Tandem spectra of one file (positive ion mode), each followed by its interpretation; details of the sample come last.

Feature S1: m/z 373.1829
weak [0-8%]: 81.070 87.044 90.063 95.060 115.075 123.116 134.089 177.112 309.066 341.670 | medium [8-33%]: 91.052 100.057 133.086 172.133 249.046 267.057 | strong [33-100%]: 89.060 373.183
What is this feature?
Fragments with one fitting formula: 172.133 C9H18NO2+, 123.116 C9H15+, 115.075 C6H11O2+, 95.060 C5H7N2+, 89.060 C4H9O2+, 87.044 C4H7O2+, 81.070 C6H9+. Possible markers: 89.060 (polyethylene glycol unit). RT = 3.0 min

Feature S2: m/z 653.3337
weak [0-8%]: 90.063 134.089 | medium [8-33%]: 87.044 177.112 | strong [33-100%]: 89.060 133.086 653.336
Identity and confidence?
Formula candidates: C37H49O10+ (score 0.18, explains 85%). Fragments with one fitting formula: 89.060 C4H9O2+, 87.044 C4H7O2+. Possible markers: 89.060 (polyethylene glycol unit). RT = 3.0 min

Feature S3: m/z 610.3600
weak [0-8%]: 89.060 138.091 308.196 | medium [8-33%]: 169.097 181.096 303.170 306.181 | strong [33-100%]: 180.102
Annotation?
Tentative composition C33H48N5O6+. This ion alone may not settle the call. RT = 4.0 min.
Peak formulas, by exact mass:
- 138.091 = C8H12NO+
- 169.097 = C8H13N2O2+
- 180.102 = C10H14NO2+
- 181.096 = C9H13N2O2+
- 303.170 = C17H23N2O3+
- 306.181 = C16H24N3O3+
- 308.196 = C16H26N3O3+

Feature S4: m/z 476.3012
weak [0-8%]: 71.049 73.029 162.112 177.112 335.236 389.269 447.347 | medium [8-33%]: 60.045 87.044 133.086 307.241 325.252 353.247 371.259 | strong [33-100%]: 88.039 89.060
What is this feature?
Ion C27H42NO6+, likely [M+H]+ of C27H41NO6; structure open. RT = 4.0 min.
Peak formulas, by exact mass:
- 60.045 = C2H6NO+
- 71.049 = C4H7O+
- 73.029 = C3H5O2+
- 87.044 = C4H7O2+
- 88.039 = C3H6NO2+
- 162.112 = C7H16NO3+
- 307.241 = C23H31+
- 325.252 = C23H33O+
- 335.236 = C24H31O+
- 353.247 = C24H33O2+
- 371.259 = C24H35O3+
- 389.269 = C24H37O4+ (loss of C3H5NO2)

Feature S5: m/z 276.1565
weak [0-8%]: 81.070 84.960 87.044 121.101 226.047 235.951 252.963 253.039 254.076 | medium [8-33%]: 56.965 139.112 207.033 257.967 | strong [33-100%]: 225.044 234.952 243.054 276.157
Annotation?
Fragments with one fitting formula: 139.112 C9H15O+, 87.044 C4H7O2+, 81.070 C6H9+. RT = 4.1 min

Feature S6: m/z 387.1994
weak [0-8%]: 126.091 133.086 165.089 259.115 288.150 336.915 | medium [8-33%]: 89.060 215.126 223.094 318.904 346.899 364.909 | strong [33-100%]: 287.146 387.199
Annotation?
Fragments with one fitting formula: 89.060 C4H9O2+. RT = 4.2 min

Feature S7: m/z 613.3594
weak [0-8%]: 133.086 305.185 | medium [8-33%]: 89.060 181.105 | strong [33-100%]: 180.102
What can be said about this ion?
Tentative composition C33H49N4O7+. RT = 4.3 min.
Peak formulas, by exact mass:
- 180.102 = C10H14NO2+
- 305.185 = C17H25N2O3+

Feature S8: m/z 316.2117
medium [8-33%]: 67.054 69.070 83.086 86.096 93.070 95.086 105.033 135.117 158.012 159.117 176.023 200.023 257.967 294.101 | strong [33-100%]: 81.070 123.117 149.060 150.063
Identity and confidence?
Tentative composition C16H30NO5+. RT = 4.4 min.
Peak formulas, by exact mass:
- 67.054 = C5H7+
- 69.070 = C5H9+
- 81.070 = C6H9+
- 83.086 = C6H11+
- 93.070 = C7H9+
- 95.086 = C7H11+
- 105.033 = C7H5O+
- 123.117 = C9H15+
- 135.117 = C10H15+
- 149.060 = C9H9O2+
- 159.117 = C12H15+

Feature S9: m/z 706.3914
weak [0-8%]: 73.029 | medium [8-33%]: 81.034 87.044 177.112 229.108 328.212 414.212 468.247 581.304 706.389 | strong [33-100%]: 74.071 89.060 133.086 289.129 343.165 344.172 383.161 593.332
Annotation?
Fragments with one fitting formula: 89.060 C4H9O2+, 87.044 C4H7O2+, 81.034 C5H5O+, 74.071 C2H8N3+, 73.029 C3H5O2+. Possible markers: 89.060 (polyethylene glycol unit). RT = 4.4 min

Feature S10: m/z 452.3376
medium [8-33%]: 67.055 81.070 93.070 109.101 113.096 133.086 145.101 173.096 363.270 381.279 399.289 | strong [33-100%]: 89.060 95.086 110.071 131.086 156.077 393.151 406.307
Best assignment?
Tentative composition C26H46NO5+. Likely class: Steroids and steroid derivatives. A better scan would help confirm this. RT = 4.5 min.
Peak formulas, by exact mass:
- 67.055 = C5H7+
- 81.070 = C6H9+
- 93.070 = C7H9+
- 95.086 = C7H11+
- 109.101 = C8H13+
- 113.096 = C7H13O+
- 131.086 = C10H11+
- 145.101 = C11H13+
- 173.096 = C12H13O+
- 363.270 = C26H35O+ (loss of H11NO4)
- 381.279 = C26H37O2+ (loss of H9NO3)
- 399.289 = C26H39O3+ (loss of 2 H2O + NH3)
- 406.307 = C25H42O4+•

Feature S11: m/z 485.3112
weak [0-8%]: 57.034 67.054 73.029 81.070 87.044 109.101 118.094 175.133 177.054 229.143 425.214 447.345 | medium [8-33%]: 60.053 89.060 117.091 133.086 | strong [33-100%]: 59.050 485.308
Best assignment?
Formula candidates: C26H45O8+ (score 0.57, explains 82%). Assuming C26H45O8+: peaks explained: 229.143 C12H21O4+, 177.054 C10H9O3+, 175.133 C9H19O3+, 117.091 C6H13O2+, 109.101 C8H13+, 89.060 C4H9O2+, 87.044 C4H7O2+, 81.070 C6H9+, 73.029 C3H5O2+, 67.054 C5H7+, 59.050 C3H7O+, 57.034 C3H5O+. RT = 4.6 min

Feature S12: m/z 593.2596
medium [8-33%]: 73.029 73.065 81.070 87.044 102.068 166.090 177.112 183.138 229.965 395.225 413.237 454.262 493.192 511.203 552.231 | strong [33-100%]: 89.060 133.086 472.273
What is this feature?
Fragments with one fitting formula: 89.060 C4H9O2+, 87.044 C4H7O2+, 81.070 C6H9+, 73.065 C4H9O+, 73.029 C3H5O2+. Possible markers: 89.060 (polyethylene glycol unit). RT = 4.8 min

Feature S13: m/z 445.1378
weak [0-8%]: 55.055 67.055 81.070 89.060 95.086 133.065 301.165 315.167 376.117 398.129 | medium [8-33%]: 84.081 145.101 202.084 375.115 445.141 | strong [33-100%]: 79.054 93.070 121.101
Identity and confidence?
Fragments with one fitting formula: 145.101 C11H13+, 121.101 C9H13+, 93.070 C7H9+, 89.060 C4H9O2+, 84.081 C5H10N+, 81.070 C6H9+, 79.054 C6H7+, 55.055 C4H7+. RT = 4.9 min

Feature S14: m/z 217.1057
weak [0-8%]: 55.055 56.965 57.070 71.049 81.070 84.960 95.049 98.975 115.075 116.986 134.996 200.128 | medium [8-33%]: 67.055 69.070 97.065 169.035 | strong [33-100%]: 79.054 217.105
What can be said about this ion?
Fragments with one fitting formula: 115.075 C6H11O2+, 97.065 C6H9O+, 81.070 C6H9+, 79.054 C6H7+, 71.049 C4H7O+, 69.070 C5H9+, 67.055 C5H7+, 57.070 C4H9+, 55.055 C4H7+. RT = 5.0 min

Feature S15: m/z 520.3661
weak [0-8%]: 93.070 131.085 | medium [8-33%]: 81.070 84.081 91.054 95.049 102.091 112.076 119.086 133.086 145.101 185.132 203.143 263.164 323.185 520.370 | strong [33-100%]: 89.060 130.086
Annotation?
Formula candidates: C27H54NO6S+ (score 0.88, explains 96%). Assuming C27H54NO6S+: assigned ions: 263.164 C16H23O3+, 203.143 C14H19O+, 185.132 C14H17+, 145.101 C11H13+, 131.085 C10H11+, 130.086 C6H12NO2+, 119.086 C9H11+, 112.076 C6H10NO+, 102.091 C5H12NO+, 95.049 C6H7O+, 93.070 C7H9+, 91.054 C7H7+, 84.081 C5H10N+, 81.070 C6H9+. RT = 5.0 min

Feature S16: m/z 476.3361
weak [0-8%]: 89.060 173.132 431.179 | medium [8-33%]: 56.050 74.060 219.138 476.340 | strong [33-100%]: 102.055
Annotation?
Tentative composition C28H46NO5+. RT = 5.1 min.
Peak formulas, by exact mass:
- 56.050 = C3H6N+
- 74.060 = C3H8NO+
- 102.055 = C4H8NO2+
- 173.132 = C13H17+
- 219.138 = C14H19O2+
- 476.340 = C28H46NO5+ precursor

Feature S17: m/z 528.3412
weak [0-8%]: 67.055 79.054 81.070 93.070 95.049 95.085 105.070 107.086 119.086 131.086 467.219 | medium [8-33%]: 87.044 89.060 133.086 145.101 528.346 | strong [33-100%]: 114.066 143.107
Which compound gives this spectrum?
Fragments with one fitting formula: 145.101 C11H13+, 143.107 C8H15O2+, 131.086 C10H11+, 119.086 C9H11+, 114.066 C4H8N3O+, 105.070 C8H9+, 95.085 C7H11+, 95.049 C6H7O+, 93.070 C7H9+, 89.060 C4H9O2+, 87.044 C4H7O2+, 81.070 C6H9+, 79.054 C6H7+, 67.055 C5H7+. Possible markers: 89.060 (polyethylene glycol unit). RT = 5.1 min

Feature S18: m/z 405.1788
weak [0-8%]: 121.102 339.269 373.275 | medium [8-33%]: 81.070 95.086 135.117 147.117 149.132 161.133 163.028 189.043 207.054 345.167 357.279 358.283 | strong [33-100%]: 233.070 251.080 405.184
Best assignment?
Fragments with one fitting formula: 161.133 C12H17+, 149.132 C11H17+, 147.117 C11H15+, 135.117 C10H15+, 121.102 C9H13+, 95.086 C7H11+, 81.070 C6H9+. RT = 5.1 min

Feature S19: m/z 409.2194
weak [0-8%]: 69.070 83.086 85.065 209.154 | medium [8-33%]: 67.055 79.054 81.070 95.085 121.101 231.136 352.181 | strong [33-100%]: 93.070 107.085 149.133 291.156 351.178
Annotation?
Ion C20H34NaO7+, likely [M+Na]+ of C20H34O7; structure open. A better scan would help confirm this. RT = 5.4 min.
Peak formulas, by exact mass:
- 67.055 = C5H7+
- 69.070 = C5H9+
- 79.054 = C6H7+
- 81.070 = C6H9+
- 83.086 = C6H11+
- 85.065 = C5H9O+
- 93.070 = C7H9+
- 95.085 = C7H11+
- 107.085 = C8H11+
- 121.101 = C9H13+
- 149.133 = C11H17+
- 209.154 = C13H21O2+
- 231.136 = C13H20NaO2+
- 291.156 = C15H24NaO4+
- 351.178 = C17H28NaO6+ (loss of C3H6O)

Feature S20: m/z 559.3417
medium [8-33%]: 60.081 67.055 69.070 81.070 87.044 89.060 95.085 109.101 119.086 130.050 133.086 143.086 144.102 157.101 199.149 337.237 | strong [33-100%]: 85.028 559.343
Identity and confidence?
Fragments with one fitting formula: 157.101 C12H13+, 143.086 C11H11+, 130.050 C5H8NO3+, 119.086 C9H11+, 109.101 C8H13+, 95.085 C7H11+, 89.060 C4H9O2+, 87.044 C4H7O2+, 85.028 C4H5O2+, 81.070 C6H9+, 69.070 C5H9+, 67.055 C5H7+, 60.081 C3H10N+. Possible markers: 89.060 (polyethylene glycol unit), 85.028 (the acylcarnitine marker). RT = 5.7 min

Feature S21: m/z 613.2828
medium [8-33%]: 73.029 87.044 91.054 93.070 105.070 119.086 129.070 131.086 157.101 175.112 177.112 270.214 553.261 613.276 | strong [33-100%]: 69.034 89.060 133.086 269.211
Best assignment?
Ion C28H46NaO13+, likely [M+Na]+ of C28H46O13; structure open. This ion alone may not settle the call. RT = 5.8 min.
Peak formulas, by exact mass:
- 69.034 = C4H5O+
- 73.029 = C3H5O2+
- 87.044 = C4H7O2+
- 89.060 = C4H9O2+
- 91.054 = C7H7+
- 93.070 = C7H9+
- 105.070 = C8H9+
- 119.086 = C9H11+
- 129.070 = C10H9+
- 131.086 = C10H11+
- 157.101 = C12H13+
- 175.112 = C12H15O+
- 177.112 = C8H17O4+
- 269.211 = C16H29O3+
- 553.261 = C26H42NaO11+ (loss of C2H4O2)
- 613.276 = C28H46NaO13+ precursor

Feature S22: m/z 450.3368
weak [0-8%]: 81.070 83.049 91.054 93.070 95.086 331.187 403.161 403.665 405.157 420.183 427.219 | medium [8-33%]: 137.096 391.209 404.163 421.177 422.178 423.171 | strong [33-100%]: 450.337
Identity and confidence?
Fragments with one fitting formula: 137.096 C9H13O+, 95.086 C7H11+, 93.070 C7H9+, 91.054 C7H7+, 83.049 C5H7O+, 81.070 C6H9+. Possible markers: 91.054 (benzyl or tropylium). RT = 5.9 min

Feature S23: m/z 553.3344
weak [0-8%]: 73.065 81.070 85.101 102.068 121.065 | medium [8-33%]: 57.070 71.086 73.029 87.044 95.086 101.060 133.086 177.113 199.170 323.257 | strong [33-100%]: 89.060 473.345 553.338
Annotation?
Formula candidates: C30H49O9+ (score 0.23, explains 100%). Fragments with one fitting formula: 121.065 C8H9O+, 101.060 C5H9O2+, 95.086 C7H11+, 89.060 C4H9O2+, 87.044 C4H7O2+, 85.101 C6H13+, 81.070 C6H9+, 73.065 C4H9O+, 73.029 C3H5O2+, 71.086 C5H11+, 57.070 C4H9+. Possible markers: 89.060 (polyethylene glycol unit). RT = 6.1 min

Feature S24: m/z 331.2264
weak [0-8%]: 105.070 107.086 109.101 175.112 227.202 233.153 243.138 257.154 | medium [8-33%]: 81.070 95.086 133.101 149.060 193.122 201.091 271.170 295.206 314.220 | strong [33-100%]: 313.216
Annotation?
Tentatively 11-Hydroxy-THC, CCCCCc1cc(O)c2c(c1)OC(C)(C)C1CCC(CO)=CC21 or a related isomer (C21H30O3, [M+H]+). RT = 6.3 min.
Candidates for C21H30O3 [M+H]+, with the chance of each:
- 11-Hydroxy-THC, CCCCCc1cc(O)c2c(c1)OC(C)(C)C1CCC(CO)=CC21: 0.36
- 7-Hydroxycannabidiol, C=C(C)C1CCC(CO)=CC1c1c(O)cc(CCCCC)cc1O: 0.18
- 8-Hydroxy-delta-9-THC, CCCCCc1cc(O)c2c(c1)OC(C)(C)C1CC(O)C(C)=CC21: 0.11
- 6beta-hydroxycannabidiol, C=C(C)C1CC(O)C(C)=CC1c1c(O)cc(CCCCC)cc1O: 0.09
- CCCCCc1cc(O)c2c(c1)OC(C)(C)C1CC=C(C)C(O)C21: 0.04
- other: 0.22
Peak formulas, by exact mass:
- 81.070 = C6H9+
- 95.086 = C7H11+
- 105.070 = C8H9+
- 107.086 = C8H11+
- 109.101 = C8H13+
- 149.060 = C9H9O2+
- 175.112 = C12H15O+
- 193.122 = C12H17O2+
- 201.091 = C13H13O2+
- 227.202 = C14H27O2+
- 233.153 = C15H21O2+ (loss of C6H10O)
- 243.138 = C16H19O2+ (loss of C5H12O)
- 257.154 = C17H21O2+ (loss of C4H10O)
- 271.170 = C18H23O2+ (loss of C3H8O)
- 295.206 = C21H27O+ (loss of 2 H2O)
- 313.216 = C21H29O2+ (loss of H2O)

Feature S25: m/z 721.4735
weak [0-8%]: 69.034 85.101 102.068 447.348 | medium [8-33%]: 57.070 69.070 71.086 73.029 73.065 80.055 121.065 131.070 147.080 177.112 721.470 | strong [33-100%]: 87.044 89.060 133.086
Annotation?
Formula candidates: C37H69O13+ (score 0.54, explains 92%). If right, neutral C37H68O13, [M+H]+. Assuming C37H69O13+: assigned ions: 177.112 C8H17O4+, 147.080 C10H11O+, 131.070 C6H11O3+, 121.065 C8H9O+, 89.060 C4H9O2+, 87.044 C4H7O2+, 85.101 C6H13+, 73.065 C4H9O+, 73.029 C3H5O2+, 71.086 C5H11+, 69.070 C5H9+, 69.034 C4H5O+, 57.070 C4H9+. RT = 6.3 min

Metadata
Organism or sample type: Homo sapiens
Instrument: Q Exactive
Study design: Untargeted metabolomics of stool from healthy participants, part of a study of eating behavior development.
Clinical group: healthy
Material: stool
Extract: ethanol-water (9:1)
Method: C18 RP-UHPLC, Q Exactive, positive mode
Data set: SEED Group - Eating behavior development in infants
